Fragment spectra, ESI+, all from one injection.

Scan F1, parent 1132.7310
95.0853(100) <C7H11+>|577.5146(71)|81.0698(65) <C6H9+>|109.1007(58) <C8H13+>|83.0855(56) <C6H11+>|97.1010(48) <C7H13+>|85.1011(35) <C6H13+>|123.1156(29) <C9H15+>|578.5167(25)|135.1158(24) <C10H15+>
Result: A weak lead: CL 47:0, C56H108O17P2, [M+NH4]+. Estimated probability 0.56. Eluted at 913 s.

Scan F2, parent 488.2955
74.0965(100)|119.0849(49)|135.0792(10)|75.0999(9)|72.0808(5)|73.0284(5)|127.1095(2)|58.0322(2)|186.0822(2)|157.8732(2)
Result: Tentative formulas, best first: C21H47NO9P+ (score 0.52, explains 66%); C28H42NO6+ (score 0.08, explains 66%). The first would be C21H46NO9P as [M+H]+. Assuming C21H47NO9P+: fragment formulas: 135.0792 C9H11O+, 119.0849 C9H11+, 74.0965 C4H12N+, 73.0284 C3H5O2+, 72.0808 C4H10N+. Eluted at 912 s.

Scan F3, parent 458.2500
135.0794(100) <C9H11O+>|129.0537(12) <C6H9O3+>|281.1355(10)|147.0640(10) <C6H11O4+>|133.0638(7) <C9H9O+>|415.2085(7) <C24H31O6+ (C2H5N lost)>
Result: Best ion formula, uncertain: C26H36NO6+. Estimated probability 0.58. Eluted at 912 s.

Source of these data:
Sample origin: Theonella swinhoei
MS platform: Q Exactive
Material: whole sponge extract
Strain: yellow chemotype
Title: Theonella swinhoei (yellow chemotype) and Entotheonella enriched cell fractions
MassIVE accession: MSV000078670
